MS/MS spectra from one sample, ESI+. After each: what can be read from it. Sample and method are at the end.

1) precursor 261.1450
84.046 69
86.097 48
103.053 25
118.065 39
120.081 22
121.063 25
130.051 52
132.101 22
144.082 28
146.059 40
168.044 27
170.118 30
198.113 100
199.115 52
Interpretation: Tentatively gamma-Glutamylleucine, CC(C)CC(NC(=O)CCC(N)C(=O)O)C(=O)O or a related isomer (C11H20N2O5, [M+H]+). Retention time: 53 s.
Peak assignments: 198.113 C10H16NO3+ (CH5NO2 lost) | 170.118 C9H16NO2+ (C2H5NO3 lost) | 146.059 C9H8NO+ | 144.082 C10H10N+ | 130.051 C5H8NO3+ | 120.081 C8H10N+ | 118.065 C8H8N+ | 103.053 C8H7+ | 86.097 C5H12N+ | 84.046 C4H6NO+
Candidates for C11H20N2O5 [M+H]+, with the chance of each: gamma-Glu-Ile, CCC(C)C(NC(=O)CCC(N)C(=O)O)C(=O)O, p=0.30 | gamma-Glutamylleucine, CC(C)CC(NC(=O)CCC(N)C(=O)O)C(=O)O, p=0.28 | 2-[[(4S)-4-amino-4-carboxybutanoyl]amino]hexanoic acid, CCCCC(NC(=O)CCC(N)C(=O)O)C(=O)O, p=0.04 | something else, p=0.38

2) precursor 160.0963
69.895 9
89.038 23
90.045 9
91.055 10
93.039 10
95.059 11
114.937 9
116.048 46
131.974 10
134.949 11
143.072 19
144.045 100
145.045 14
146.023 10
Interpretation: Ion formula probably C7H14NO3+. Some main peaks are unassigned, so the spectrum may be mixed. Retention time: 63 s.

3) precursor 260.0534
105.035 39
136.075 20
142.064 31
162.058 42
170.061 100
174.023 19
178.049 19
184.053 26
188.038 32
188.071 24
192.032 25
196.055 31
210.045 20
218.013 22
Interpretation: No confident match or formula. Retention time: 87 s.

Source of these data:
Source: Mus musculus
Acquired on: maXis
This injection: material: feces; treatment stage: Post-treatment; treatment: drinking water only (control); method: C18 reverse phase, positive ESI LC-MS/MS; time: day after treatment: d15
